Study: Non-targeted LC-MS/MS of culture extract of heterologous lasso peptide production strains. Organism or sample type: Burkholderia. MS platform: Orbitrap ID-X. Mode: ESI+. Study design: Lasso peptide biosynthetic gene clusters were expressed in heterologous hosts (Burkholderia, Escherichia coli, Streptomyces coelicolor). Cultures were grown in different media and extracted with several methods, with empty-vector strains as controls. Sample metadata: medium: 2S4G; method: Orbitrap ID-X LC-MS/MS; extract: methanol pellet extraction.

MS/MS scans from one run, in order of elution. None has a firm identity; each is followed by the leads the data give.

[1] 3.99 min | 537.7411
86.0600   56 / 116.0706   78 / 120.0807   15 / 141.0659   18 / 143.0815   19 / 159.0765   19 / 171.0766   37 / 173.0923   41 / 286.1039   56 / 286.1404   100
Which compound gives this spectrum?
By mass alone: 173.0923 C7H13N2O3+, 171.0766 C7H11N2O3+, 159.0765 C6H11N2O3+, 143.0815 C6H11N2O2+, 141.0659 C6H9N2O2+, 120.0807 C8H10N+, 116.0706 C5H10NO2+, 86.0600 C4H8NO+.

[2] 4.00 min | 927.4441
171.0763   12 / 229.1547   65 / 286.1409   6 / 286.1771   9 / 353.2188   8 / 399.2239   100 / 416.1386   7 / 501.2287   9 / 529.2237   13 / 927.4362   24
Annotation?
By mass alone: 171.0763 C7H11N2O3+.

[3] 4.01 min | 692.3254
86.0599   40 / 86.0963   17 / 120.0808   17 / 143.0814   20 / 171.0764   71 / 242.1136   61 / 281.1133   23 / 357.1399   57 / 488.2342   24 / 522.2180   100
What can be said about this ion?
By mass alone: 171.0764 C7H11N2O3+, 143.0814 C6H11N2O2+, 120.0808 C8H10N+, 86.0963 C5H12N+, 86.0599 C4H8NO+.

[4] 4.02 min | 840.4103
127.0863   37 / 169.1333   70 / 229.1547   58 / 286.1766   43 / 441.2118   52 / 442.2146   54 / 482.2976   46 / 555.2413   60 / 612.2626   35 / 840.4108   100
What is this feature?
By mass alone: 169.1333 C9H17N2O+, 127.0863 C6H11N2O+.

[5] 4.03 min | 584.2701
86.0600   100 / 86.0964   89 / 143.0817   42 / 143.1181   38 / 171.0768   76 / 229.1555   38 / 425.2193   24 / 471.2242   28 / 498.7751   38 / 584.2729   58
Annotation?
By mass alone: 171.0768 C7H11N2O3+, 143.1181 C7H15N2O+, 143.0817 C6H11N2O2+, 86.0964 C5H12N+, 86.0600 C4H8NO+.

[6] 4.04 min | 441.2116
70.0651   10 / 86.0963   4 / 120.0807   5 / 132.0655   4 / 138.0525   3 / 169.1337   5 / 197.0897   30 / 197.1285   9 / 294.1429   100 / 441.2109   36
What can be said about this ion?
C21H30N4NaO5+; most likely C21H30N4O5 as [M+Na]+. No structure assigned. Class: Polypeptides. This ion alone may not settle the call.
Peak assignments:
- 70.0651 C4H8N+
- 120.0807 C8H10N+
- 169.1337 C9H17N2O+
- 197.0897 C7H14N2NaO3+
- 197.1285 C10H17N2O2+
- 294.1429 C12H21N3NaO4+
- 441.2109 C21H30N4NaO5+ precursor

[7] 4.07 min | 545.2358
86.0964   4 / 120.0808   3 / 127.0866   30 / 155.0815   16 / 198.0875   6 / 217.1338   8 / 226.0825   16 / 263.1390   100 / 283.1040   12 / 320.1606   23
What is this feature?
Tentative composition C25H33N6O8+.
Peak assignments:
- 127.0866 C6H11N2O+
- 155.0815 C7H11N2O2+
- 198.0875 C8H12N3O3+
- 217.1338 C13H17N2O+
- 226.0825 C9H12N3O4+
- 263.1390 C14H19N2O3+
- 283.1040 C11H15N4O5+
- 320.1606 C16H22N3O4+

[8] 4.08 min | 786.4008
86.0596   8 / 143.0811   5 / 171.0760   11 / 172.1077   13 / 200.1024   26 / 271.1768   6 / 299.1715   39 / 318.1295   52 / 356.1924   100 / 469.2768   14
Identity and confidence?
By mass alone: 172.1077 C7H14N3O2+, 171.0760 C7H11N2O3+, 143.0811 C6H11N2O2+, 86.0596 C4H8NO+.

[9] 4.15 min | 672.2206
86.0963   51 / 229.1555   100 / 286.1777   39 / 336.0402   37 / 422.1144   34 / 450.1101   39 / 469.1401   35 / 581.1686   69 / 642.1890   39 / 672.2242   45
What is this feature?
Neutral losses: C8H13NO5 to 469.1401. By mass alone: 86.0963 C5H12N+.

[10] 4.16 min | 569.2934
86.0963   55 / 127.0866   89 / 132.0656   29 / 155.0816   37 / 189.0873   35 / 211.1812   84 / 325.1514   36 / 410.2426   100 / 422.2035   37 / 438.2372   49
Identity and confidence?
Tentative composition C25H41N6O9+. The call may need more than this one scan.
Peak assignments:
- 86.0963 C5H12N+
- 127.0866 C6H11N2O+
- 132.0656 C5H10NO3+
- 155.0816 C7H11N2O2+
- 189.0873 C7H13N2O4+
- 211.1812 C12H23N2O+
- 325.1514 C14H21N4O5+
- 422.2035 C19H28N5O6+

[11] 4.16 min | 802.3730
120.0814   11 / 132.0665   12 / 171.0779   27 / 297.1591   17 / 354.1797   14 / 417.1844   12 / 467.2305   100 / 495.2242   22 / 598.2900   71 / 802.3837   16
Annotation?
By mass alone: 120.0814 C8H10N+.

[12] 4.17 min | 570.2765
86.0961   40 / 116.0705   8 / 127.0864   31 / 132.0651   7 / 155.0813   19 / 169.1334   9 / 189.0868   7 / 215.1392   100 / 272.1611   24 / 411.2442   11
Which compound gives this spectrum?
Tentative composition C26H38N6NaO7+. What was isolated is the M+1 isotope of that ion.

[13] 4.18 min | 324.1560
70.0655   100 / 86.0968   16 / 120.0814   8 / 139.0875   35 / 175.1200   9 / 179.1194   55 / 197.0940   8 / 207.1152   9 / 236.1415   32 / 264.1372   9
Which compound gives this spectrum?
By mass alone: 120.0814 C8H10N+, 86.0968 C5H12N+, 70.0655 C4H8N+.

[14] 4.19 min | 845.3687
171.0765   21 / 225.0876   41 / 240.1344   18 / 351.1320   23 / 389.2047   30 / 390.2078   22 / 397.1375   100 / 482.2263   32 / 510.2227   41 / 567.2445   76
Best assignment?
By mass alone: 171.0765 C7H11N2O3+.

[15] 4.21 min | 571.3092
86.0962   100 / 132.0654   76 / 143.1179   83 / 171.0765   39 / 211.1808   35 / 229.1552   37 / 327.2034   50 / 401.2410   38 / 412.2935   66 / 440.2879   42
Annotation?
Ranked ion formulas (unconfirmed): C25H43N6O9+ (100% of fragment height). By mass alone: 171.0765 C7H11N2O3+, 143.1179 C7H15N2O+, 132.0654 C5H10NO3+, 86.0962 C5H12N+.

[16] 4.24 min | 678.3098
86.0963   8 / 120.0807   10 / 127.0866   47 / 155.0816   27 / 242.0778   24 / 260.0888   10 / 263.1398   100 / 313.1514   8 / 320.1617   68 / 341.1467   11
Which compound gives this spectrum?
By mass alone: 155.0816 C7H11N2O2+, 127.0866 C6H11N2O+, 120.0807 C8H10N+, 86.0963 C5H12N+.

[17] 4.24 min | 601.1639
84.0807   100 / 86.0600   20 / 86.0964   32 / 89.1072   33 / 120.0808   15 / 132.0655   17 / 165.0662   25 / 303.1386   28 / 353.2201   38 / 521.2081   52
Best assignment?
By mass alone: 132.0655 C5H10NO3+, 120.0808 C8H10N+, 89.1072 C4H13N2+, 86.0964 C5H12N+, 86.0600 C4H8NO+, 84.0807 C5H10N+.

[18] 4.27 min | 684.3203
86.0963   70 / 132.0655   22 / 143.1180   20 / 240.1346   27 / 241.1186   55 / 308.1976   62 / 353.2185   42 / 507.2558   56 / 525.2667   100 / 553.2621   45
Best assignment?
Ranked ion formulas (unconfirmed): C28H50N3O16+ (96% of fragment height). By mass alone: 143.1180 C7H15N2O+, 132.0655 C5H10NO3+, 86.0963 C5H12N+.

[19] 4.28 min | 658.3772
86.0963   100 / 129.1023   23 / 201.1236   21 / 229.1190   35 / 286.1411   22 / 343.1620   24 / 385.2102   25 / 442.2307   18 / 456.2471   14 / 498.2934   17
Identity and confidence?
C29H52N7O10+; most likely C29H51N7O10 as [M+H]+. No structure assigned. This scan alone may not settle the call.
Peak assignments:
- 86.0963 C5H12N+
- 129.1023 C6H13N2O+
- 201.1236 C9H17N2O3+
- 286.1411 C13H16N7O+
- 343.1620 C14H23N4O6+
- 385.2102 C19H31NO7+•
- 442.2307 C19H32N5O7+
- 498.2934 C23H40N5O7+

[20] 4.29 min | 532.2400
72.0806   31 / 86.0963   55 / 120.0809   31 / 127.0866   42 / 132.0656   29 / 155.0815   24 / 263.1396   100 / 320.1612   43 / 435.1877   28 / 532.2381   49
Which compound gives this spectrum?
By mass alone: 155.0815 C7H11N2O2+, 132.0656 C5H10NO3+, 127.0866 C6H11N2O+, 120.0809 C8H10N+, 86.0963 C5H12N+, 72.0806 C4H10N+.

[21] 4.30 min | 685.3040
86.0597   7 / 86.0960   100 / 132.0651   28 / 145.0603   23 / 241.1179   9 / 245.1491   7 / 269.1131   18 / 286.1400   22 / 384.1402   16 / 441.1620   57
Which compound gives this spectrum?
By mass alone: 145.0603 C5H9N2O3+, 132.0651 C5H10NO3+, 86.0960 C5H12N+, 86.0597 C4H8NO+.

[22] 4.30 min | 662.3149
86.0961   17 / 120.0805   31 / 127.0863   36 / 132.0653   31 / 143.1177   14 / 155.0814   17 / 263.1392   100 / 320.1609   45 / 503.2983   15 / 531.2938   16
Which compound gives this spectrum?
By mass alone: 155.0814 C7H11N2O2+, 143.1177 C7H15N2O+, 132.0653 C5H10NO3+, 127.0863 C6H11N2O+, 120.0805 C8H10N+, 86.0961 C5H12N+.

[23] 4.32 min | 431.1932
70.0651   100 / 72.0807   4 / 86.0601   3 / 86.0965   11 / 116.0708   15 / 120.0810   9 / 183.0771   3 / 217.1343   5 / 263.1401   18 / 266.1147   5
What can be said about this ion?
Tentative composition C21H27N4O6+.
Peak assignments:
- 70.0651 C4H8N+
- 72.0807 C4H10N+
- 86.0965 C5H12N+
- 116.0708 C5H10NO2+
- 120.0810 C8H10N+
- 217.1343 C13H17N2O+
- 263.1401 C14H19N2O3+

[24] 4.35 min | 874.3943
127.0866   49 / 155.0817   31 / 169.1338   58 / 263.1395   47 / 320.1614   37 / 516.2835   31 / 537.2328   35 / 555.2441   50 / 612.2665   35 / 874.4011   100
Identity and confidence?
By mass alone: 169.1338 C9H17N2O+, 155.0817 C7H11N2O2+, 127.0866 C6H11N2O+.

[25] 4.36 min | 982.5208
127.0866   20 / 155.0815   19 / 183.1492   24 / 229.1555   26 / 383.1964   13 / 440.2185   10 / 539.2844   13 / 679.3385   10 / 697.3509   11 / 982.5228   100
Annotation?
By mass alone: 155.0815 C7H11N2O2+, 127.0866 C6H11N2O+.

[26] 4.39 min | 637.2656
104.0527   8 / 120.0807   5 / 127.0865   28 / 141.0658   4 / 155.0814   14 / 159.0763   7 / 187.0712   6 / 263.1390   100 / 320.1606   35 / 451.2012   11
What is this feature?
C28H41N6O9S+; most likely C28H40N6O9S as [M+H]+. No structure assigned.
Peak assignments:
- 104.0527 C4H10NS+
- 120.0807 C8H10N+
- 127.0865 C6H11N2O+
- 141.0658 C6H9N2O2+
- 155.0814 C7H11N2O2+
- 159.0763 C6H11N2O3+
- 187.0712 C7H11N2O4+
- 263.1390 C14H19N2O3+
- 320.1606 C16H22N3O4+
Possible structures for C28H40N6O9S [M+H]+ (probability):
- CC(C)C(NC(=O)C(CS)NC(=O)C(N)CC(=O)O)C(=O)NCC(=O)N1CCCC1C(=O)NC(Cc1ccccc1)C(=O)O (in silico): 11%
- CSCCC(N)C(=O)NC(CC(N)=O)C(=O)NC(CCC(=O)O)C(=O)N1CCCC1C(=O)NC(Cc1ccccc1)C(=O)O (in silico): 4%
- CSCCC(NC(=O)C(CC(N)=O)NC(=O)CCC(N)C(=O)O)C(=O)N1CCCC1C(=O)NC(Cc1ccccc1)C(=O)O (in silico): 3%
- not listed: 82%

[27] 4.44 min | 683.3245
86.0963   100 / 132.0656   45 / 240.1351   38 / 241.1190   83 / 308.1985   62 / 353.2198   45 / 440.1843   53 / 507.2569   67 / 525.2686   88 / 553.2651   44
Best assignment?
By mass alone: 132.0656 C5H10NO3+, 86.0963 C5H12N+.

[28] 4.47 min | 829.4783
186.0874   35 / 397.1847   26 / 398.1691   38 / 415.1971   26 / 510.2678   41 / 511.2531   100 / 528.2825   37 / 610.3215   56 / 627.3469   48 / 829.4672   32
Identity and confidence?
Not annotated.

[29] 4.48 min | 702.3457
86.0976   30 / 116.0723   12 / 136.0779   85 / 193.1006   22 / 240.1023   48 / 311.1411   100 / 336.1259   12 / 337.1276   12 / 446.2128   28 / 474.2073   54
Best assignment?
Tentative composition C33H48N7O10+.
Peak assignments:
- 193.1006 C15H13+
- 240.1023 C15H14NO2+
- 311.1411 C21H17N3+•
- 336.1259 C9H18N7O7+
- 337.1276 C17H21O7+
- 474.2073 C20H32N3O10+
Possible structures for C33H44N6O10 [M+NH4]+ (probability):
- CC(NC(=O)C(C)NC(=O)C(Cc1ccc(O)cc1)NC(=O)C(N)CC(=O)O)C(=O)NC(Cc1ccccc1)C(=O)NC(C(=O)O)C(C)C: 5%
- CCC(C)C(NC(=O)C(Cc1ccccc1)NC(=O)CNC(=O)CNC(=O)C(N)Cc1ccc(O)cc1)C(=O)NC(CCC(=O)O)C(=O)O: 4%
- CC(C)CC(NC(=O)C(Cc1ccccc1)NC(=O)CNC(=O)C(C)NC(=O)C(N)Cc1ccc(O)cc1)C(=O)NC(CC(=O)O)C(=O)O: 3%
- not listed: 88%

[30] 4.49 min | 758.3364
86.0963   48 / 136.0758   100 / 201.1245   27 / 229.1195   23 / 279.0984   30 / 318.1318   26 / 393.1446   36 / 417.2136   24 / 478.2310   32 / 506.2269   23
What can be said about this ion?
By mass alone: 136.0758 C8H10NO+, 86.0963 C5H12N+.

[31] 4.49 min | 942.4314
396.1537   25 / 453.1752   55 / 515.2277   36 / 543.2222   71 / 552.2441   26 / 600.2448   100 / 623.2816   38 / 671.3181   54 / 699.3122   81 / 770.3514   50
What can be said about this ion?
Unknown.

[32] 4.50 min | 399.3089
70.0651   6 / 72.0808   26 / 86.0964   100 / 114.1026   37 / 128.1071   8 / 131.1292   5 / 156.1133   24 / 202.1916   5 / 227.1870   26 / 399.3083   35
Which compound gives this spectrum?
Ranked ion formulas (unconfirmed): C19H39N6O3+ (100% of fragment height). By mass alone: 156.1133 C7H14N3O+, 128.1071 C7H14NO+, 114.1026 C5H12N3+, 86.0964 C5H12N+, 72.0808 C4H10N+, 70.0651 C4H8N+.

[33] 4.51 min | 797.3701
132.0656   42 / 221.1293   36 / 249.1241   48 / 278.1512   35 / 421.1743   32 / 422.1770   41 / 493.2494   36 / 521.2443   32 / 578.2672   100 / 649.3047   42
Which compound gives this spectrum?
By mass alone: 132.0656 C5H10NO3+.

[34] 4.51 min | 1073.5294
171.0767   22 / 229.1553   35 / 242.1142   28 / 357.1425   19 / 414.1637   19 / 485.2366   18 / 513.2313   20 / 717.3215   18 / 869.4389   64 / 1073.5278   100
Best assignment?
By mass alone: 171.0767 C7H11N2O3+.
